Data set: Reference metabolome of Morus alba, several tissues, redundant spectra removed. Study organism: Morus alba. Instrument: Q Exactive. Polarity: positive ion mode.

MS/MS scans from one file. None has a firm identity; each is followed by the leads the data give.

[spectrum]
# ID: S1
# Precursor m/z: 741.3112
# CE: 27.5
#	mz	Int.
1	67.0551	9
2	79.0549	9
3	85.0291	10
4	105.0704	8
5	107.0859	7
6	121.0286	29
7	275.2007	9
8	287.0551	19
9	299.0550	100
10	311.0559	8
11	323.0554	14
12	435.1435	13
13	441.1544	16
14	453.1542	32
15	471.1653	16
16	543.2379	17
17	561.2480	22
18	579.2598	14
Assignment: Tentative formulas, best first: C39H49O14+, score 0.73. Top candidate: [M+H]+ of C39H48O14. If C39H49O14+: fragments: 579.2598 C33H39O9+, 561.2480 C33H37O8+, 543.2379 C33H35O7+, 471.1653 C25H27O9+, 453.1542 C25H25O8+, 441.1544 C24H25O8+, 435.1435 C25H23O7+, 323.0554 C18H11O6+, 311.0559 C17H11O6+, 299.0550 C16H11O6+, 287.0551 C15H11O6+, 275.2007 C18H27O2+, 121.0286 C7H5O2+, 107.0859 C8H11+, 105.0704 C8H9+, 85.0291 C4H5O2+, 79.0549 C6H7+, 67.0551 C5H7+. Losses from the precursor: C6H10O5 to 579.2598, C6H12O6 to 561.2480.

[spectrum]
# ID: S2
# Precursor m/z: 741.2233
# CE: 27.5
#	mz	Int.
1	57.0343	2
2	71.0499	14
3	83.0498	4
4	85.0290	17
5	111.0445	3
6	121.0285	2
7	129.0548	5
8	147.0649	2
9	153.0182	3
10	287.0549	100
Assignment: Tentatively CC1OC(Oc2c(-c3ccc(O)cc3)oc3cc(OC4OC(CO)C(O)C(O)C4OC4OC(C)C(O)C(O)C4O)cc(O)c3c2=O)C(O)C(O)C1O or a related isomer (C33H40O19, [M+H]+). Estimated probability 0.53.
Assigned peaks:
  71.0499 C4H7O+
  85.0290 C4H5O2+
  129.0548 C6H9O3+
  287.0549 C15H11O6+
Ranked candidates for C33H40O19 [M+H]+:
  0.16 Kaempferol-3-Glucoside-2''-Rhamnoside-7-Rhamnoside, CC1OC(Oc2cc(O)c3c(=O)c(OC4OC(CO)C(O)C(O)C4OC4OC(C)C(O)C(O)C4O)c(-c4ccc(O)cc4)oc3c2)C(O)C(O)C1O
  0.10 CC1OC(Oc2cc(O)c3c(=O)c(OC4OC(C)C(O)C(O)C4OC4OC(CO)C(O)C(O)C4O)c(-c4ccc(O)cc4)oc3c2)C(O)C(O)C1O
  0.09 CC1OC(Oc2c(-c3ccc(O)cc3)oc3cc(OC4OC(CO)C(O)C(O)C4OC4OC(C)C(O)C(O)C4O)cc(O)c3c2=O)C(O)C(O)C1O
  0.08 CC1OC(Oc2cc(O)c3c(=O)c(OC4OC(C)C(OC5OC(CO)C(O)C(O)C5O)C(O)C4O)c(-c4ccc(O)cc4)oc3c2)C(O)C(O)C1O
  0.57 something else

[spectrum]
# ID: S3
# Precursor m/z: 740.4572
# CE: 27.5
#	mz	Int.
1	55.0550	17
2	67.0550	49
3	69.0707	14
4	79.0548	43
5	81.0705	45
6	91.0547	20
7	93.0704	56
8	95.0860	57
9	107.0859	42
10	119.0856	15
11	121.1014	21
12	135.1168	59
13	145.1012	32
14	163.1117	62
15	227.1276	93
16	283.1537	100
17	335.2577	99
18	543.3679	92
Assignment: Best ion formula, uncertain: C39H66NO12+. Estimated probability 0.64.
Assigned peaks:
  55.0550 C4H7+
  67.0550 C5H7+
  69.0707 C5H9+
  79.0548 C6H7+
  81.0705 C6H9+
  91.0547 C7H7+
  93.0704 C7H9+
  95.0860 C7H11+
  107.0859 C8H11+
  119.0856 C9H11+
  121.1014 C9H13+
  135.1168 C10H15+
  145.1012 C11H13+
  163.1117 C11H15O+
  227.1276 C12H19O4+
  283.1537 C15H23O5+
  335.2577 C21H35O3+
  543.3679 C33H51O6+

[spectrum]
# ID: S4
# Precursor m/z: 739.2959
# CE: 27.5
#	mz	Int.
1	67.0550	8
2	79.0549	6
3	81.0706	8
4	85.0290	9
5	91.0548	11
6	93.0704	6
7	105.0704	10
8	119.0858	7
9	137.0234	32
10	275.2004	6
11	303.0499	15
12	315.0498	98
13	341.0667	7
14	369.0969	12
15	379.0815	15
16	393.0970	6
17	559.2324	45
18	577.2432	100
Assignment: Tentative formulas, best first: C39H47O14+, score 0.71. Top candidate: [M+H]+ of C39H46O14. If C39H47O14+: fragment formulas: 577.2432 C33H37O9+, 559.2324 C33H35O8+, 393.0970 C22H17O7+, 379.0815 C21H15O7+, 369.0969 C20H17O7+, 341.0667 C18H13O7+, 315.0498 C16H11O7+, 303.0499 C15H11O7+, 275.2004 C18H27O2+, 137.0234 C7H5O3+, 119.0858 C9H11+, 105.0704 C8H9+, 93.0704 C7H9+, 91.0548 C7H7+, 85.0290 C4H5O2+, 81.0706 C6H9+, 79.0549 C6H7+, 67.0550 C5H7+. Losses from the precursor: C6H10O5 to 577.2432, C6H12O6 to 559.2324.

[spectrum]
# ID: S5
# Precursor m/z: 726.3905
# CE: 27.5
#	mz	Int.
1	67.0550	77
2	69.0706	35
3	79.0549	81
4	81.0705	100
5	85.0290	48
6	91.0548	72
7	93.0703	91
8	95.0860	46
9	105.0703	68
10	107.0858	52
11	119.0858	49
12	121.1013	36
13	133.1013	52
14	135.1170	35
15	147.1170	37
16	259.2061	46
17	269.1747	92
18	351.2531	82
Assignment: Best ion formula, uncertain: C33H60NO16+. Estimated probability 0.56.
Assigned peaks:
  67.0550 C5H7+
  69.0706 C5H9+
  79.0549 C6H7+
  81.0705 C6H9+
  85.0290 C4H5O2+
  91.0548 C7H7+
  93.0703 C7H9+
  95.0860 C7H11+
  105.0703 C8H9+
  107.0858 C8H11+
  119.0858 C9H11+
  121.1013 C9H13+
  133.1013 C10H13+
  135.1170 C10H15+
  147.1170 C11H15+
  259.2061 C18H27O+
  269.1747 C15H25O4+
  351.2531 C21H35O4+

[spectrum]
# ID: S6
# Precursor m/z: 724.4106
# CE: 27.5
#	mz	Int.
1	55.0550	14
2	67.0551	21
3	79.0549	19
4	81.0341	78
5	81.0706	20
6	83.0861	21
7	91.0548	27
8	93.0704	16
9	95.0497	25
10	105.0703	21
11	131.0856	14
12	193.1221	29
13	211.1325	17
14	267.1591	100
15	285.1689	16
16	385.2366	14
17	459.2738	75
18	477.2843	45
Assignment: By mass alone: 131.0856 C10H11+, 105.0703 C8H9+, 95.0497 C6H7O+, 93.0704 C7H9+, 91.0548 C7H7+, 83.0861 C6H11+. Often a marker: 91.0548 (benzyl or tropylium); isomers are possible.

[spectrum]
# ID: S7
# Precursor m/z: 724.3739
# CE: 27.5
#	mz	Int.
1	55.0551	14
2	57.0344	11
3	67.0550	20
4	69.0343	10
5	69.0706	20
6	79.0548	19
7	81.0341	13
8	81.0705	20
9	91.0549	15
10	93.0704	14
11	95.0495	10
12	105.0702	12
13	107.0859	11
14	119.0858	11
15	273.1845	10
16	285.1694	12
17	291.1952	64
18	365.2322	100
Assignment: C33H58NO16+; most likely C33H54O16 as [M+NH4]+. No structure assigned. Estimated probability 0.76.
Assigned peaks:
  55.0551 C4H7+
  57.0344 C3H5O+
  67.0550 C5H7+
  69.0343 C4H5O+
  69.0706 C5H9+
  79.0548 C6H7+
  81.0341 C5H5O+
  81.0705 C6H9+
  91.0549 C7H7+
  93.0704 C7H9+
  95.0495 C6H7O+
  105.0702 C8H9+
  107.0859 C8H11+
  119.0858 C9H11+
  273.1845 C18H25O2+
  285.1694 C15H25O5+
  291.1952 C18H27O3+
  365.2322 C21H33O5+

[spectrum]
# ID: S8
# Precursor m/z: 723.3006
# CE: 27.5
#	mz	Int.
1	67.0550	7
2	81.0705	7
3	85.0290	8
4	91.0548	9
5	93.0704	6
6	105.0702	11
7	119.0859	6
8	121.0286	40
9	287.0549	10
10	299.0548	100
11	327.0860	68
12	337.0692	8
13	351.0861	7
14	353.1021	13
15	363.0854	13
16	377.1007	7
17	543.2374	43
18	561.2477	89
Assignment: Losses from the precursor: C6H10O5 to 561.2477, C6H12O6 to 543.2374. By mass alone: 119.0859 C9H11+, 105.0702 C8H9+, 93.0704 C7H9+, 91.0548 C7H7+, 85.0290 C4H5O2+, 81.0705 C6H9+.

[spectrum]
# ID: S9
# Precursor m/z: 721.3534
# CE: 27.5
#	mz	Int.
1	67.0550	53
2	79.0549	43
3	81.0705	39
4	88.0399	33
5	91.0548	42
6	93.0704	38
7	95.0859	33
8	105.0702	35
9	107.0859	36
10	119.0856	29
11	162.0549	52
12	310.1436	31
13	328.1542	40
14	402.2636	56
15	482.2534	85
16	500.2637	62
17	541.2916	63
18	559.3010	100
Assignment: Tentative formulas, best first: C36H53N2O13+, score 0.18. Losses from the precursor: C6H10O5 to 559.3010, C6H12O6 to 541.2916. By mass alone: 119.0856 C9H11+, 107.0859 C8H11+, 105.0702 C8H9+, 95.0859 C7H11+, 93.0704 C7H9+, 91.0548 C7H7+, 88.0399 C3H6NO2+. Often a marker: 91.0548 (benzyl or tropylium); isomers are possible.

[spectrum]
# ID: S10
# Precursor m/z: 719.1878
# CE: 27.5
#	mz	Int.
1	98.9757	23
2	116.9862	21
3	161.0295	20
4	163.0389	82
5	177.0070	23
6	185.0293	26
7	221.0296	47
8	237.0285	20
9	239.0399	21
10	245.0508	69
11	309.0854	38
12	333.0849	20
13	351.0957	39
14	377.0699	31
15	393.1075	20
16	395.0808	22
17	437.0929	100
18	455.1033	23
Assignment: No annotation.

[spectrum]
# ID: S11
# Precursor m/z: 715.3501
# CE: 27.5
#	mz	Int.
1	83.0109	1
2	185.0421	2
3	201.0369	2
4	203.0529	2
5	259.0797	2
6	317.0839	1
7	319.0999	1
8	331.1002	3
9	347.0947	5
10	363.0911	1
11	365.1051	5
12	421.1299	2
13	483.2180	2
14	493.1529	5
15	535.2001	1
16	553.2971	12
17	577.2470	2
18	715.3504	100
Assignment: C33H56NaO15+; most likely C33H56O15 as [M+Na]+. No structure assigned. Estimated probability 0.93.
Assigned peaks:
  83.0109 C2H4NaO2+
  185.0421 C6H10NaO5+
  201.0369 C6H10NaO6+
  203.0529 C6H12NaO6+
  259.0797 C9H16NaO7+
  317.0839 C11H18NaO9+
  319.0999 C11H20NaO9+
  331.1002 C12H20NaO9+
  347.0947 C12H20NaO10+
  363.0911 C12H20NaO11+
  365.1051 C12H22NaO11+
  493.1529 C18H30NaO14+
  535.2001 C21H36NaO14+
  577.2470 C24H42NaO14+
  715.3504 precursor

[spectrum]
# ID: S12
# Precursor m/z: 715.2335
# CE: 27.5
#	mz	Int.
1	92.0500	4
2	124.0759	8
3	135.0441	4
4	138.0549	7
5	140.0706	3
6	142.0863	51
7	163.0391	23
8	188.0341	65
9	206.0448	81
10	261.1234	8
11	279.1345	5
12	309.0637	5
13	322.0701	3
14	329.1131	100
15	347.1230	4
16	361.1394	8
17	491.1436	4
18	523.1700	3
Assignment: By mass alone: 142.0863 C7H12NO2+, 138.0549 C7H8NO2+, 124.0759 C7H10NO+.

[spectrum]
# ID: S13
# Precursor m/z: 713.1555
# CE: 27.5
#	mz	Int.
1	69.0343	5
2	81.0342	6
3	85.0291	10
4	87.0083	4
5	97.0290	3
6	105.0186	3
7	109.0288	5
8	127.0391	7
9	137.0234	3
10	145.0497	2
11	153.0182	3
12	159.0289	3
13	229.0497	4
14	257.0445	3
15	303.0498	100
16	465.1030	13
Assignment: Tentatively O=C(O)CC(=O)OCC1OC(Oc2c(-c3ccc(OC4OC(CO)C(O)C(O)C4O)c(O)c3)oc3cc(O)cc(O)c3c2=O)C(O)C(O)C1O or a related isomer (C30H32O20, [M+H]+). Estimated probability 0.52.
Assigned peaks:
  69.0343 C4H5O+
  81.0342 C5H5O+
  85.0291 C4H5O2+
  109.0288 C6H5O2+
  127.0391 C6H7O3+
  229.0497 C13H9O4+
  303.0498 C15H11O7+
  465.1030 C21H21O12+
Ranked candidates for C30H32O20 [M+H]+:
  0.12 O=C(O)CC(=O)OCC1OC(Oc2c(-c3ccc(OC4OC(CO)C(O)C(O)C4O)c(O)c3)oc3cc(O)cc(O)c3c2=O)C(O)C(O)C1O
  0.88 something else

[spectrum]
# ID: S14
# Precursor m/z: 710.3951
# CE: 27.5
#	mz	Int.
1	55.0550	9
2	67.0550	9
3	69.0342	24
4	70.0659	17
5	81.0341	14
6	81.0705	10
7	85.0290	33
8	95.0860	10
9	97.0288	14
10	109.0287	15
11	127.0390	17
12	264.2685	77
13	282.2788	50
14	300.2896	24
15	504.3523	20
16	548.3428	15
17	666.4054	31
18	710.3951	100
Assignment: Best ion formula, uncertain: C33H60NO15+. Estimated probability 0.73.
Assigned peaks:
  55.0550 C4H7+
  67.0550 C5H7+
  69.0342 C4H5O+
  81.0341 C5H5O+
  81.0705 C6H9+
  85.0290 C4H5O2+
  95.0860 C7H11+
  97.0288 C5H5O2+
  109.0287 C6H5O2+
  127.0390 C6H7O3+
  264.2685 C18H34N+
  282.2788 C18H36NO+
  300.2896 C18H38NO2+
  504.3523 C26H50NO8+
  548.3428 C27H50NO10+
  666.4054 C32H60NO13+ loss of CO2
  710.3951 precursor

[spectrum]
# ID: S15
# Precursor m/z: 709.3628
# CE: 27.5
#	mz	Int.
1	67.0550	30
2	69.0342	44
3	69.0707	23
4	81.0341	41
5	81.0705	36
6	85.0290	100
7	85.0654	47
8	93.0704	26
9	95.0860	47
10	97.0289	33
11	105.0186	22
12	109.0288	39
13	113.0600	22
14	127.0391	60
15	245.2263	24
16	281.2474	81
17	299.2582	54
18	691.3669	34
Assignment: By mass alone: 127.0391 C6H7O3+, 113.0600 C6H9O2+, 109.0288 C6H5O2+, 105.0186 C3H5O4+, 97.0289 C5H5O2+, 95.0860 C7H11+, 93.0704 C7H9+, 85.0654 C5H9O+, 85.0290 C4H5O2+, 81.0705 C6H9+.

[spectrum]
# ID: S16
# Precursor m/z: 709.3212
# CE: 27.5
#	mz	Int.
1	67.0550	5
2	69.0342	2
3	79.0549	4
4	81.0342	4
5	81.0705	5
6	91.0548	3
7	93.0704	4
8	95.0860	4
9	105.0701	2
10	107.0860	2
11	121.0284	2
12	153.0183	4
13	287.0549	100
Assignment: Best ion formula, uncertain: C39H49O12+. Estimated probability 0.83.
Assigned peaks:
  67.0550 C5H7+
  81.0342 C5H5O+
  81.0705 C6H9+
  93.0704 C7H9+
  287.0549 C15H11O6+

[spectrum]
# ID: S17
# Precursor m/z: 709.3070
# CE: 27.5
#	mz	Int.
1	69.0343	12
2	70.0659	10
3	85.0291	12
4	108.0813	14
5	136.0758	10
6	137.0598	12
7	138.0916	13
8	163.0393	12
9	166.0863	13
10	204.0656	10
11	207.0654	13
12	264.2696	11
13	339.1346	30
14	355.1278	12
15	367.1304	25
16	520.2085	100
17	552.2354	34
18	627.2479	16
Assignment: By mass alone: 138.0916 C8H12NO+, 137.0598 C8H9O2+, 136.0758 C8H10NO+, 108.0813 C7H10N+.

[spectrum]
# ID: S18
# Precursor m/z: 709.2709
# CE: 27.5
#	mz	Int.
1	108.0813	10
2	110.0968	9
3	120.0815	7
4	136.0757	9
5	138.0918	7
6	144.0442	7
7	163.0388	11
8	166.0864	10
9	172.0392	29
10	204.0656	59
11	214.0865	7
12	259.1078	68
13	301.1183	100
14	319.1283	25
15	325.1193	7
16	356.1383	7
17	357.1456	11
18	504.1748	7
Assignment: By mass alone: 144.0442 C9H6NO+, 138.0918 C8H12NO+, 136.0757 C8H10NO+, 110.0968 C7H12N+, 108.0813 C7H10N+.

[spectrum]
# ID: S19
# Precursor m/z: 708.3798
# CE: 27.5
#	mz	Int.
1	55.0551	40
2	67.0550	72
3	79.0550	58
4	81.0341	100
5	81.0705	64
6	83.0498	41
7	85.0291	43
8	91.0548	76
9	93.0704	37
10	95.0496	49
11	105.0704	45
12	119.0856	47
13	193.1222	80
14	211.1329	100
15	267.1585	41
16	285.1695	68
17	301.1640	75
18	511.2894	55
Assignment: C33H58NO15+; most likely C33H54O15 as [M+NH4]+. No structure assigned. Estimated probability 0.88.
Assigned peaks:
  55.0551 C4H7+
  67.0550 C5H7+
  79.0550 C6H7+
  81.0341 C5H5O+
  81.0705 C6H9+
  83.0498 C5H7O+
  85.0291 C4H5O2+
  91.0548 C7H7+
  93.0704 C7H9+
  95.0496 C6H7O+
  105.0704 C8H9+
  119.0856 C9H11+
  193.1222 C12H17O2+
  211.1329 C12H19O3+
  285.1695 C15H25O5+
  511.2894 C27H43O9+

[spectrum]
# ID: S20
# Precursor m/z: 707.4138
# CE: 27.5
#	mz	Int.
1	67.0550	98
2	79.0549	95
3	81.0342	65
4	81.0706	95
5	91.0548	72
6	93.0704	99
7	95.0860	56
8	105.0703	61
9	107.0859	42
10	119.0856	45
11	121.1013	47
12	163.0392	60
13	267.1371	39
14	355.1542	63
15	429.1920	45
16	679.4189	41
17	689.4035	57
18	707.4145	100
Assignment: Losses from the precursor: H2O to 689.4035, CO to 679.4189. By mass alone: 121.1013 C9H13+, 119.0856 C9H11+, 107.0859 C8H11+, 105.0703 C8H9+, 95.0860 C7H11+, 93.0704 C7H9+, 91.0548 C7H7+. Often a marker: 91.0548 (benzyl or tropylium); isomers are possible.

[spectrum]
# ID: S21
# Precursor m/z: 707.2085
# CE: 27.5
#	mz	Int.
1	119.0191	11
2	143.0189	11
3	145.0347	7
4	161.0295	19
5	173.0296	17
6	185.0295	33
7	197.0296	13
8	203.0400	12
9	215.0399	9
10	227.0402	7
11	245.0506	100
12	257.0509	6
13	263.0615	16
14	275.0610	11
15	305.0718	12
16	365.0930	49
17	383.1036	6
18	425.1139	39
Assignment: Tentative formulas, best first: C35H35N2O14+, score 0.15.

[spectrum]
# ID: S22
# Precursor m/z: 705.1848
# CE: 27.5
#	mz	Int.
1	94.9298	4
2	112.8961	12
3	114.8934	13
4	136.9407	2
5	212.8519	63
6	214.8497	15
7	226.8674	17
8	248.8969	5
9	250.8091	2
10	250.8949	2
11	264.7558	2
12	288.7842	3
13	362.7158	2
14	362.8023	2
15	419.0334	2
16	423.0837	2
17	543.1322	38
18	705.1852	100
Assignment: Best ion formula, uncertain: C27H38NaO20+.

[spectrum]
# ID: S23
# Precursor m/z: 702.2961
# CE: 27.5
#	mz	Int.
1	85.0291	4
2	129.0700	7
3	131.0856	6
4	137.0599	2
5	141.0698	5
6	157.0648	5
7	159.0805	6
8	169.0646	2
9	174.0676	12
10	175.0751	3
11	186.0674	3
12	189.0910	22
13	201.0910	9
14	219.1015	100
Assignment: Tentatively COc1cc(C2c3cc(O)c(OC)cc3CC(CO)C2COC2OC(CO)C(O)C(O)C2OC2OC(CO)C(O)C(O)C2O)ccc1O or a related isomer (C32H44O16, [M+NH4]+). Estimated probability 0.53.
Assigned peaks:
  85.0291 C4H5O2+
  129.0700 C10H9+
  131.0856 C10H11+
  141.0698 C11H9+
  157.0648 C11H9O+
  159.0805 C11H11O+
  174.0676 C11H10O2+•
  189.0910 C12H13O2+
  201.0910 C13H13O2+
  219.1015 C13H15O3+
Ranked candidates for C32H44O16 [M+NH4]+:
  0.13 COc1cc(C2c3cc(O)c(OC)cc3CC(CO)C2COC2OC(CO)C(O)C(O)C2OC2OC(CO)C(O)C(O)C2O)ccc1O
  0.08 Clemastanin B, COc1cc(CC2COC(c3ccc(OC4OC(CO)C(O)C(O)C4O)c(OC)c3)C2CO)ccc1OC1OC(CO)C(O)C(O)C1O
  0.79 something else

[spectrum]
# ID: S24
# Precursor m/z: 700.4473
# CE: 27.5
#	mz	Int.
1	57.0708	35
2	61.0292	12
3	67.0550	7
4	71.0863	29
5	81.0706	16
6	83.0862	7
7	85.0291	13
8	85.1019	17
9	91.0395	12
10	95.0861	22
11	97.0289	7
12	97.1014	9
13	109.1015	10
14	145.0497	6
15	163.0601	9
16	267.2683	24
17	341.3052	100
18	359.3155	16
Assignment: Best ion formula, uncertain: C33H66NO14+.
Assigned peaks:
  57.0708 C4H9+
  61.0292 C2H5O2+
  67.0550 C5H7+
  71.0863 C5H11+
  81.0706 C6H9+
  83.0862 C6H11+
  85.0291 C4H5O2+
  85.1019 C6H13+
  91.0395 C3H7O3+
  95.0861 C7H11+
  97.0289 C5H5O2+
  97.1014 C7H13+
  109.1015 C8H13+
  145.0497 C6H9O4+
  163.0601 C6H11O5+
  267.2683 C18H35O+
  341.3052 C21H41O3+
  359.3155 C21H43O4+

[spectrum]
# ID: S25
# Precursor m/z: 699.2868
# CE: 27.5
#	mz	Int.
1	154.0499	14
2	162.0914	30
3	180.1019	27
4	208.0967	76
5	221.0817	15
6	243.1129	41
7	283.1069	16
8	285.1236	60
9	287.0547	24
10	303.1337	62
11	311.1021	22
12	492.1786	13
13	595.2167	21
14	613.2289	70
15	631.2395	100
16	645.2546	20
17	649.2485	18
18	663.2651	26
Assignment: By mass alone: 154.0499 C7H8NO3+.
